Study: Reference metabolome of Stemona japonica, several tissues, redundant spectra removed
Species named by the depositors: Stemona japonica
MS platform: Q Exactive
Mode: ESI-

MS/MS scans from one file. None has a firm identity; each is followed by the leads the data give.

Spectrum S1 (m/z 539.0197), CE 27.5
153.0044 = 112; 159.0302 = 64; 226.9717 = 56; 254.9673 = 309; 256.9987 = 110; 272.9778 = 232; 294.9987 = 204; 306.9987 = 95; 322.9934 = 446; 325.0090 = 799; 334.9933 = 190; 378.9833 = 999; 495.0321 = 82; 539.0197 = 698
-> Low-mass fragments fit 159.0302 C6H7O5-. Formula: undetermined. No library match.

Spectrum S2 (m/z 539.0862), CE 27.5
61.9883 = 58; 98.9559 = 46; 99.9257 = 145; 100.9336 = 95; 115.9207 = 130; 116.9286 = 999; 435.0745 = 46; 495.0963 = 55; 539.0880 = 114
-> Reads as inorganic or metal-containing ion.

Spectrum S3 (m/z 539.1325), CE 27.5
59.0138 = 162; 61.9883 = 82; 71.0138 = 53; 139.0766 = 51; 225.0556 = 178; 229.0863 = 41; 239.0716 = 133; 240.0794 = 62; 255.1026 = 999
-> Best ion formula, uncertain: C25H28ClO11-.
Assigned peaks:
m/z 59.0138 C2H3O2-
m/z 71.0138 C3H3O2-
m/z 139.0766 C8H11O2-
m/z 225.0556 C14H9O3-
m/z 229.0863 C14H13O3-
m/z 239.0716 C15H11O3-
m/z 255.1026 C16H15O3-

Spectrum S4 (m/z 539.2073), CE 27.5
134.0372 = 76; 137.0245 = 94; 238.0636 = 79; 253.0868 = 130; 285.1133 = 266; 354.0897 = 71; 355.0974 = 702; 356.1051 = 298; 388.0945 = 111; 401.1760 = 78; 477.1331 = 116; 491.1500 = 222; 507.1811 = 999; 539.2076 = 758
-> Best ion formula, uncertain: C33H31O7-.
Assigned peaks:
m/z 137.0245 C7H5O3-
m/z 253.0868 C16H13O3-
m/z 285.1133 C17H17O4-
m/z 355.0974 C23H15O4-
m/z 356.1051 C23H16O4-•
m/z 388.0945 C23H16O6-•
m/z 401.1760 C26H25O4-
m/z 477.1331 C30H21O6- loss of C3H10O
m/z 491.1500 C31H23O6- loss of C2H8O
m/z 507.1811 C32H27O6- loss of CH4O
m/z 539.2076 C33H31O7- precursor

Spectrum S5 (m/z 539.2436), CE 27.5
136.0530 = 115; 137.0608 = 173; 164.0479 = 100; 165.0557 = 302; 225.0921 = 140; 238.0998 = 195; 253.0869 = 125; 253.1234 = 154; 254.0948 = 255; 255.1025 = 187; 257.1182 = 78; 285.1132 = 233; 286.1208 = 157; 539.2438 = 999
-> Best ion formula, uncertain: C34H35O6-.
Assigned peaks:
m/z 136.0530 C8H8O2-•
m/z 137.0608 C8H9O2-
m/z 164.0479 C9H8O3-•
m/z 165.0557 C9H9O3-
m/z 225.0921 C15H13O2-
m/z 238.0998 C16H14O2-•
m/z 253.0869 C16H13O3-
m/z 253.1234 C17H17O2-
m/z 254.0948 C16H14O3-•
m/z 255.1025 C16H15O3-
m/z 257.1182 C16H17O3-
m/z 285.1132 C17H17O4-
m/z 286.1208 C17H18O4-•
m/z 539.2438 C34H35O6- precursor

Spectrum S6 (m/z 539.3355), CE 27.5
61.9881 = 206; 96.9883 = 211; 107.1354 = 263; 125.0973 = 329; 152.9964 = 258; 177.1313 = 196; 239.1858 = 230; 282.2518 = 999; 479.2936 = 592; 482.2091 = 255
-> Best ion formula, uncertain: C26H52O9P-. Much of the strong signal is not assigned to this ion.

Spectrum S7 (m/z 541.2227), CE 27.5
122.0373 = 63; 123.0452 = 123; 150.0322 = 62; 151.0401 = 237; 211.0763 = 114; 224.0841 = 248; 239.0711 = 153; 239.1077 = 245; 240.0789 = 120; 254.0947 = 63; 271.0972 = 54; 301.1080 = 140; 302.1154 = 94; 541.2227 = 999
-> Best ion formula, uncertain: C33H33O7-.
Assigned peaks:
m/z 122.0373 C7H6O2-•
m/z 123.0452 C7H7O2-
m/z 150.0322 C8H6O3-•
m/z 151.0401 C8H7O3-
m/z 211.0763 C14H11O2-
m/z 224.0841 C15H12O2-•
m/z 239.0711 C15H11O3-
m/z 239.1077 C16H15O2-
m/z 240.0789 C15H12O3-•
m/z 254.0947 C16H14O3-•
m/z 271.0972 C16H15O4-
m/z 301.1080 C17H17O5-
m/z 302.1154 C17H18O5-•
m/z 541.2227 C33H33O7- precursor

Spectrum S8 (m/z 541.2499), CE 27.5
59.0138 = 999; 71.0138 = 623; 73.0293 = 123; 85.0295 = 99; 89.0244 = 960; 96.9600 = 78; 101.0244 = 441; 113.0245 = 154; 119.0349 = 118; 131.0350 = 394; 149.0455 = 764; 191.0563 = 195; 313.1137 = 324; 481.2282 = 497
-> Likely formula C21H38O12 ([M+CH3COO]-, ion C23H41O14-).
Assigned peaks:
m/z 59.0138 C2H3O2-
m/z 71.0138 C3H3O2-
m/z 73.0293 C3H5O2-
m/z 85.0295 C4H5O2-
m/z 89.0244 C3H5O3-
m/z 101.0244 C4H5O3-
m/z 113.0245 C5H5O3-
m/z 119.0349 C4H7O4-
m/z 131.0350 C5H7O4-
m/z 149.0455 C5H9O5-
m/z 191.0563 C7H11O6-
m/z 313.1137 C11H21O10-
m/z 481.2282 C21H37O12- loss of C2H4O2

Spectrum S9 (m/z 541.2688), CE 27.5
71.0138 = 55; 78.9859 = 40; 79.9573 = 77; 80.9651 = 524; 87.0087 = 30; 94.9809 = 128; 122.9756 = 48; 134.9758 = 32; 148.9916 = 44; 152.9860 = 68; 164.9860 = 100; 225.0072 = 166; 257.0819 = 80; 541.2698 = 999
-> A weak lead: SQMG 15:0, C24H46O11S, [M-H]-.
Assigned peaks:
m/z 71.0138 C3H3O2-
m/z 78.9859 CH3O2S-
m/z 80.9651 HO3S-
m/z 87.0087 C3H3O3-
m/z 94.9809 CH3O3S-
m/z 122.9756 C2H3O4S-
m/z 134.9758 C3H3O4S-
m/z 148.9916 C4H5O4S-
m/z 152.9860 C3H5O5S-
m/z 164.9860 C4H5O5S-
m/z 225.0072 C6H9O7S-
m/z 257.0819 C15H13O4-
m/z 541.2698 C24H45O11S- precursor

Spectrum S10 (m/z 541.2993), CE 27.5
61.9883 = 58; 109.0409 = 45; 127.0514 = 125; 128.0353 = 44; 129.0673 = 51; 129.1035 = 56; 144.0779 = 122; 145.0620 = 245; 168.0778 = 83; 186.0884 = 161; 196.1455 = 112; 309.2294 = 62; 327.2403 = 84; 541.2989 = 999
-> Low-mass fragments fit 168.0778 C7H10N3O2-, 145.0620 C5H9N2O3-, 144.0779 C5H10N3O2-, 129.1035 C6H13N2O-, 129.0673 C5H9N2O2-, 128.0353 C5H6NO3-, 127.0514 C5H7N2O2-, 109.0409 C5H5N2O-. Tentative formulas, best first: C24H41N6O8- 0.27. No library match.

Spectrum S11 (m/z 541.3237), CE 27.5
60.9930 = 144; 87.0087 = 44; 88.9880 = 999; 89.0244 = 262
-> Tentative formulas, best first: C25H49O12- 0.74; C26H45N4O8- 0.08. Under C25H49O12-: assigned ions: 89.0244 C3H5O3-, 88.9880 C2HO4-, 87.0087 C3H3O3-, 60.9930 CHO3-. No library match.

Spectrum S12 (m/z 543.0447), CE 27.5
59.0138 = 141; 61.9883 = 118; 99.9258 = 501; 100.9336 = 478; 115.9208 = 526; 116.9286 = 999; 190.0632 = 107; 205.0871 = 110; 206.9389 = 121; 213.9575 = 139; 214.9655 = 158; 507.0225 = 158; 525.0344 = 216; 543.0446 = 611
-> Mass differences fit H2O to 525.0344, 2 H2O to 507.0225. Low-mass fragments fit 59.0138 C2H3O2-. Formula: undetermined. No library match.

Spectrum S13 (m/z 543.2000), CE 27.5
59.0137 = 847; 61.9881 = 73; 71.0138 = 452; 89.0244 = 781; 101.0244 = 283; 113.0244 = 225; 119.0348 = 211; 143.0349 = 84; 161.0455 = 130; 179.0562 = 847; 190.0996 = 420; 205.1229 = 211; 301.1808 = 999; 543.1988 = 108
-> Low-mass fragments fit 161.0455 C6H9O5-, 113.0244 C5H5O3-, 101.0244 C4H5O3-, 89.0244 C3H5O3-, 71.0138 C3H3O2-, 59.0137 C2H3O2-. Formula: undetermined. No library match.

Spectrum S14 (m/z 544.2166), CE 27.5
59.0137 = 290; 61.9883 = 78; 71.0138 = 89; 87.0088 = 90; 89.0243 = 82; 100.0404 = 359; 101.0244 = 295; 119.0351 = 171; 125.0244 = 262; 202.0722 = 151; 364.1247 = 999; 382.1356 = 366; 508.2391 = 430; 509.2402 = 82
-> Mass differences fit HCl to 508.2391. Low-mass fragments fit 125.0244 C6H5O3-, 119.0351 C4H7O4-, 101.0244 C4H5O3-, 100.0404 C4H6NO2-, 89.0243 C3H5O3-, 87.0088 C3H3O3-, 71.0138 C3H3O2-, 59.0137 C2H3O2-. Formula: undetermined. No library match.

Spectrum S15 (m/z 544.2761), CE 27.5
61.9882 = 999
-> Best ion formula, uncertain: C26H42NO11-.
